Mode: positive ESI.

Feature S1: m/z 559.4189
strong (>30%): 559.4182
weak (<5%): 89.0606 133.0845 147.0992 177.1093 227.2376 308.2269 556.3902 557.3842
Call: Ion formula probably C29H60NaO8+. A better scan would help confirm this. Retention 7.2 min.

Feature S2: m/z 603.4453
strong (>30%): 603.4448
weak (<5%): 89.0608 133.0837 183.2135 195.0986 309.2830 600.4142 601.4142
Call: Ion formula probably C31H64NaO9+. Another ion of the same compound would help confirm this. Retention 7.2 min.

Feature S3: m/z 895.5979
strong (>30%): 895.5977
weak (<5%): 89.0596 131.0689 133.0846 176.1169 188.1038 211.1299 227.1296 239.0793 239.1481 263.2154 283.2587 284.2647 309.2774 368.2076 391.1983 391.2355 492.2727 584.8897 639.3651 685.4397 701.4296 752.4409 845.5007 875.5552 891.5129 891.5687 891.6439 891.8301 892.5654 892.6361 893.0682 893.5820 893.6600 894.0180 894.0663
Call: Ion formula probably C44H88NaO16+. Another ion of the same compound would help confirm this. Retention 7.3 min.

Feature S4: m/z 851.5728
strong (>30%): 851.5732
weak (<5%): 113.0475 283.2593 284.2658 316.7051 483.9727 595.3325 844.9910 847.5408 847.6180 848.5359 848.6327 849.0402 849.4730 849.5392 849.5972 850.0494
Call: Ion formula probably C42H84NaO15+. Another ion of the same compound would help confirm this. Retention 7.2 min.

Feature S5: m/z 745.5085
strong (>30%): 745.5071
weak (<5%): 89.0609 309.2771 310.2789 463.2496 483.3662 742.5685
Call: Ion formula probably C38H74NaO12+. Retention 7.4 min.
Structure candidates for C38H74O12 [M+Na]+, most likely first: CCCCCCCCC=CCCCCCCCC(=O)OCCOCCOCCOCCOCCOCCOCCOCCOCCOCCO (in silico): 22% | none of these: 78%

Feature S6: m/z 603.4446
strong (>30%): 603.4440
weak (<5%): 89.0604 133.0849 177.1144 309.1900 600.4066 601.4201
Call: Ion formula probably C31H64NaO9+. Another ion of the same compound would help confirm this. Retention 7.2 min.

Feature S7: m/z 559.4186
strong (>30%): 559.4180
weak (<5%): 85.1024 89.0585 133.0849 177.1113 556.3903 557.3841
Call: Ion formula probably C29H60NaO8+. A better scan would help confirm this. Retention 7.2 min.

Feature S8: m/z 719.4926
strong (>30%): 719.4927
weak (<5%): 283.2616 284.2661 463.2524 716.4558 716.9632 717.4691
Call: Ion formula probably C36H72NaO12+. A better scan would help confirm this. Retention 7.3 min.

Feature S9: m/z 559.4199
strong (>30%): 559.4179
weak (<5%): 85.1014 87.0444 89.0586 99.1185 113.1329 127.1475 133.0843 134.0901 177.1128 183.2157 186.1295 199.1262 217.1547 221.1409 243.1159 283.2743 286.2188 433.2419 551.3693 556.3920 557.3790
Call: Ion formula probably C29H60NaO8+. A better scan would help confirm this. Retention 7.2 min.

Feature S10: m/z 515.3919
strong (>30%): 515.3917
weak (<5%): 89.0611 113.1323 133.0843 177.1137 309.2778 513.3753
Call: Ion formula probably C27H56NaO7+. A better scan would help confirm this. Retention 7.3 min.

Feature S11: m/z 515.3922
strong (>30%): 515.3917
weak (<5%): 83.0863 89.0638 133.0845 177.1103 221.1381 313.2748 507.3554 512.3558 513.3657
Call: Ion formula probably C27H56NaO7+. A better scan would help confirm this. Retention 7.3 min.

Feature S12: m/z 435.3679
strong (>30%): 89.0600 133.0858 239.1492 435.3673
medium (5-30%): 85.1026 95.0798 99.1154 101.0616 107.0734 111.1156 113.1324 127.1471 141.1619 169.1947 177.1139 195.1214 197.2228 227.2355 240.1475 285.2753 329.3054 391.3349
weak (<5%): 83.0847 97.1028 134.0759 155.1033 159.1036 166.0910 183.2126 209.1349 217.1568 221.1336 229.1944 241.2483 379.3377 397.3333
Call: Likely formula C24H50O6 ([M+H]+, ion C24H51O6+). A better scan would help confirm this. Retention 7.2 min.
Structure candidates for C24H50O6 [M+H]+, most likely first: CCCCCCCCCCCCCCOCCOCCOCCOCCOCCO: 34% | CCCCCCCCOCCOCCOCCOCCOCCOCCCCCC: 17% | CCCCCCCCCCOCCOCCOCCOCCOCCOCCCC: 4% | CCCCCCCOCCOCCOCCOCCOCCOCCCCCCC: 4% | none of these: 41%

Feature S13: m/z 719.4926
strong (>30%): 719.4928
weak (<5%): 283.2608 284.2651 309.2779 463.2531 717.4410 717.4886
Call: Ion formula probably C36H72NaO12+. A better scan would help confirm this. Retention 7.3 min.

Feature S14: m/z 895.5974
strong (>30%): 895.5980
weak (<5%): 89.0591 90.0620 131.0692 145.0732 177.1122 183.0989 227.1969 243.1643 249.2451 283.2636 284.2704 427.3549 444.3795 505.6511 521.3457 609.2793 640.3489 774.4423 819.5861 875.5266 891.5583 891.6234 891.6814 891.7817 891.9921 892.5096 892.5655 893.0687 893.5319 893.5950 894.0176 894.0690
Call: Ion formula probably C44H88NaO16+. Another ion of the same compound would help confirm this. Retention 7.2 min.

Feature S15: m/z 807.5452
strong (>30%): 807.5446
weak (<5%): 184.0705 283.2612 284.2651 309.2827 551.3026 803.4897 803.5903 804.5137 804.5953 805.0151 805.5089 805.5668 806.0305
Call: Ion formula probably C40H80NaO14+. Another ion of the same compound would help confirm this. Retention 7.3 min.

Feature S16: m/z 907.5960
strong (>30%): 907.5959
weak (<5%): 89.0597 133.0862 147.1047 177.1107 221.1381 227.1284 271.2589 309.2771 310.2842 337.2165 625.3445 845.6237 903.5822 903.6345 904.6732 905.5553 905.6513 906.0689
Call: By mass alone: 133.0862 C6H13O3+, 89.0597 C4H9O2+. Commonly read as 133.0862 (polyethylene glycol unit), 89.0597 (polyethylene glycol unit), though other structures fit. Retention 7.2 min.
